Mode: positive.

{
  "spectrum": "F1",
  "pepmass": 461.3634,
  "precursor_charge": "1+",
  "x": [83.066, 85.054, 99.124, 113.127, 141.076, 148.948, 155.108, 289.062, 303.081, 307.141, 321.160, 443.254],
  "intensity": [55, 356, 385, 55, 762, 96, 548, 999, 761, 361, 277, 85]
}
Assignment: Composition C29H49O4+; not identified further. This scan alone may not settle the call. Some main peaks are unassigned, so the spectrum may be mixed. Elutes at 1242 s.

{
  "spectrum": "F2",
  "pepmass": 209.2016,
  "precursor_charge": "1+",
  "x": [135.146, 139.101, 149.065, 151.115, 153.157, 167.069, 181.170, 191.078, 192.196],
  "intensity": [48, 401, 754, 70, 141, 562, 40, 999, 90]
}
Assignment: Composition C13H25N2+; not identified further. This scan alone may not settle the call. Some main peaks are unassigned, so the spectrum may be mixed. Elutes at 1287 s.

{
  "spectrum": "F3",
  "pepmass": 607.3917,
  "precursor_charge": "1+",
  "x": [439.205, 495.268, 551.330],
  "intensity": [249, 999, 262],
  "assignment": ["C26H32O4P+", "C30H40O4P+", "C34H48O4P+ (loss of C4H8)"]
}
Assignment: Ion C38H56O4P+, likely [M+H]+ of C38H55O4P; structure open. Class: Organic phosphoric acids and derivatives. Elutes at 1259 s.
Ranked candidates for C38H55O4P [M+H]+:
  CC(C)(C)c1ccc(OP(=O)(Oc2ccc(C(C)(C)C)cc2C(C)(C)C)Oc2ccc(C(C)(C)C)cc2C(C)(C)C)cc1 (in silico), p=16%
  (2-tert-butylphenyl) bis(2,4-ditert-butylphenyl) phosphate, CC(C)(C)c1ccc(OP(=O)(Oc2ccccc2C(C)(C)C)Oc2ccc(C(C)(C)C)cc2C(C)(C)C)c(C(C)(C)C)c1, p=4%
  other, p=80%

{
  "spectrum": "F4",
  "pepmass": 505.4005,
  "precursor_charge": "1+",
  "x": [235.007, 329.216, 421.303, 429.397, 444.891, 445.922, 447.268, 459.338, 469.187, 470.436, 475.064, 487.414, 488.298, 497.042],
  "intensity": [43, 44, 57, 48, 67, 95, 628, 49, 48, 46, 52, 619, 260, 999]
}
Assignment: Tentative composition C30H53N2O4+. This scan alone may not settle the call. Some main peaks are unassigned, so the spectrum may be mixed. Elutes at 1246 s.

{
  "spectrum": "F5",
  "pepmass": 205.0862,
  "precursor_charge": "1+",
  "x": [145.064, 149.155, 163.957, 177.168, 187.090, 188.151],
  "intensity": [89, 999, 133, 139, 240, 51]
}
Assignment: Tentative composition C12H13O3+. This scan alone may not settle the call. Some main peaks are unassigned, so the spectrum may be mixed. Elutes at 1198 s.

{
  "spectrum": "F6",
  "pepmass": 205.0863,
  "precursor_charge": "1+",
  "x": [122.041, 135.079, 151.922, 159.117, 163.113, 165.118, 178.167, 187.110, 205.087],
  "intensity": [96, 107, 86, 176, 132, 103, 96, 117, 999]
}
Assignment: Tentative composition C12H13O3+. This scan alone may not settle the call. Elutes at 1240 s.

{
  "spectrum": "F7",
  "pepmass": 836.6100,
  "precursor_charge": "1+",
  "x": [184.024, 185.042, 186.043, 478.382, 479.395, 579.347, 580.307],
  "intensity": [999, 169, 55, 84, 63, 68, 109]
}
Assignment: Tentatively the lipid PC 40:6 (C48H84NO8P, [M+H]+). What was isolated is the M+2 isotope of that ion. Elutes at 1206 s.

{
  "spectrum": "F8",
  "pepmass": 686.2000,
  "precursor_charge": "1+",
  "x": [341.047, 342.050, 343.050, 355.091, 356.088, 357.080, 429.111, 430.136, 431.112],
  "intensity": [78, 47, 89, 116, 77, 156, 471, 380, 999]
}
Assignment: Likely siloxane background ion. This scan alone may not settle the call. Elutes at 1296 s.

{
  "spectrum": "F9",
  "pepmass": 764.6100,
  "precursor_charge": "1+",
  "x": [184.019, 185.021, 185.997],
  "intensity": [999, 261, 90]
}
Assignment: Tentative composition C42H85NO8P+. What was isolated is the M+2 isotope of that ion. Elutes at 1309 s.

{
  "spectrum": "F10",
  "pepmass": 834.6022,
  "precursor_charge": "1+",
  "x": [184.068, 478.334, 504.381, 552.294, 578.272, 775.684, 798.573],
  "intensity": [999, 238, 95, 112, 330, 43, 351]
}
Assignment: Composition C48H85NO8P+; not identified further. Some main peaks are unassigned, so the spectrum may be mixed. Elutes at 1214 s.

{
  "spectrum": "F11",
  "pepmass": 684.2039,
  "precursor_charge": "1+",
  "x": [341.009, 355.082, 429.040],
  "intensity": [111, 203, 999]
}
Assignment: Likely siloxane background ion. This scan alone may not settle the call. Elutes at 1295 s.

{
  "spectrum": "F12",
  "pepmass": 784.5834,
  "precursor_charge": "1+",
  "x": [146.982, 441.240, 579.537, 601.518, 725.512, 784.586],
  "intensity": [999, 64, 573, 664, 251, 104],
  "assignment": ["C2H5NaO4P+", "C21H39NaO6P+", "C37H71O4+", "C37H70NaO4+", "C39H75NaO8P+ (loss of C3H9N)", "precursor"]
}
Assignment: Tentative composition C42H84NNaO8P+. Class: Glycerophospholipids. Elutes at 1309 s.

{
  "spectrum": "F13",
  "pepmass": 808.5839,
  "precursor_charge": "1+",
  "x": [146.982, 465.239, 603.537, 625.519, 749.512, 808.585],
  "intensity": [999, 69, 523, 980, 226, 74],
  "assignment": ["C2H5NaO4P+", "C23H39NaO6P+", "C39H71O4+", "", "C41H75NaO8P+ (loss of C3H9N)", "precursor"]
}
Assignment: Tentative composition C44H84NNaO8P+. Class: Glycerophospholipids. Elutes at 1243 s.

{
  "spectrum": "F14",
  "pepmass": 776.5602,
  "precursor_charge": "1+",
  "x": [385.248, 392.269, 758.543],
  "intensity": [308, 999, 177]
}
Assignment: Likely the lipid PE 40:5 (C45H80NO8P, [M+H-H2O]+). This scan alone may not settle the call. Elutes at 1280 s.

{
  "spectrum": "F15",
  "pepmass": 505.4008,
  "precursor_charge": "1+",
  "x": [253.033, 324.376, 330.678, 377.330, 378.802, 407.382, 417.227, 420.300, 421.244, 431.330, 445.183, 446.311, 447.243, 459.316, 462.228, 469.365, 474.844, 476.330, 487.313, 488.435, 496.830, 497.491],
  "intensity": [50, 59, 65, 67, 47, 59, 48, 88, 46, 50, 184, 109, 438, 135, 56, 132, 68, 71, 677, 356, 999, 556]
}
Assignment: Tentative composition C30H53N2O4+. This scan alone may not settle the call. Some main peaks are unassigned, so the spectrum may be mixed. Elutes at 1274 s.

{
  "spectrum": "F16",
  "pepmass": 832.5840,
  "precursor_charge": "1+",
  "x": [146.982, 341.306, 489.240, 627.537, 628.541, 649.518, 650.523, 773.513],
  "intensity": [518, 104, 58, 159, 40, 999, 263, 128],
  "assignment": ["C2H5NaO4P+", "C21H41O3+", "C25H39NaO6P+", "C41H71O4+", "", "", "", "C43H75NaO8P+ (loss of C3H9N)"]
}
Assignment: Tentative composition C46H84NNaO8P+. Class: Glycerophospholipids. Elutes at 1228 s.

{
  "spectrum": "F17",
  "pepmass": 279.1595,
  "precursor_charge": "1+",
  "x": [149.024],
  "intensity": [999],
  "assignment": ["C8H5O3+"]
}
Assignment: Ion C16H23O4+, likely [M+H]+ of C16H22O4; structure open. Class: Benzene and substituted derivatives. Elutes at 1281 s.
Ranked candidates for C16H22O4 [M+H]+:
  Dibutyl phthalate, CCCCOC(=O)c1ccccc1C(=O)OCCCC, p=27%
  Diisobutyl phthalate, CC(C)COC(=O)c1ccccc1C(=O)OCC(C)C, p=6%
  Octyl hydrogen phthalate, CCCCCCCCOC(=O)c1ccccc1C(=O)O, p=4%
  other, p=63%

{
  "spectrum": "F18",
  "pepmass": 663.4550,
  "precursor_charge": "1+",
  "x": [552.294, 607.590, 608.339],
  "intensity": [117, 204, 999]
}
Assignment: Composition C42H64O4P+; not identified further. This scan alone may not settle the call. Some main peaks are unassigned, so the spectrum may be mixed. Elutes at 1267 s.

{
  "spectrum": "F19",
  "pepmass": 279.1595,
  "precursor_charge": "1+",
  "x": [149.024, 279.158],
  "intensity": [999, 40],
  "assignment": ["C8H5O3+", "precursor"]
}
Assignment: Ion C16H23O4+, likely [M+H]+ of C16H22O4; structure open. Class: Benzene and substituted derivatives. This scan alone may not settle the call. Elutes at 1253 s.
Ranked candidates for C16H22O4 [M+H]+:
  Dibutyl phthalate, CCCCOC(=O)c1ccccc1C(=O)OCCCC, p=25%
  Octyl hydrogen phthalate, CCCCCCCCOC(=O)c1ccccc1C(=O)O, p=7%
  Diisobutyl phthalate, CC(C)COC(=O)c1ccccc1C(=O)OCC(C)C, p=7%
  other, p=61%

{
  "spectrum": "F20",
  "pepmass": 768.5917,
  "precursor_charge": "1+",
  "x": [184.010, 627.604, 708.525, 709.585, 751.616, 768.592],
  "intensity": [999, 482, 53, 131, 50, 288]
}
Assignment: Tentative composition C44H83NO7P+. This scan alone may not settle the call. Some main peaks are unassigned, so the spectrum may be mixed. Elutes at 1199 s.

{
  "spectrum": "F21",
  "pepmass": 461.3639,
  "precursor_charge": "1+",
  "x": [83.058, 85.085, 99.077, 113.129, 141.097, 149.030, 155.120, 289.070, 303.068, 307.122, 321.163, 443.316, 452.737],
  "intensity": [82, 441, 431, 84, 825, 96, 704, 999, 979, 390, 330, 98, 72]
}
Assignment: Tentative composition C29H49O4+. This scan alone may not settle the call. Some main peaks are unassigned, so the spectrum may be mixed. Elutes at 1303 s.

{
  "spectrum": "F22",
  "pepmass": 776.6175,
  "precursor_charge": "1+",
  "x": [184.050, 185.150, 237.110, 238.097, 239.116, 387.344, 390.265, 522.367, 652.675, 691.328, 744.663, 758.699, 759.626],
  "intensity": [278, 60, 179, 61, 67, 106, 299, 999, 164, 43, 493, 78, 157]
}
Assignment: Composition C43H87NO8P+; not identified further. This scan alone may not settle the call. Elutes at 1255 s.

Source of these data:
Acquired on: LTQ Velos ETD
Run type: pooled QC
Method: LC-MS/MS lipidomics, positive mode
Project: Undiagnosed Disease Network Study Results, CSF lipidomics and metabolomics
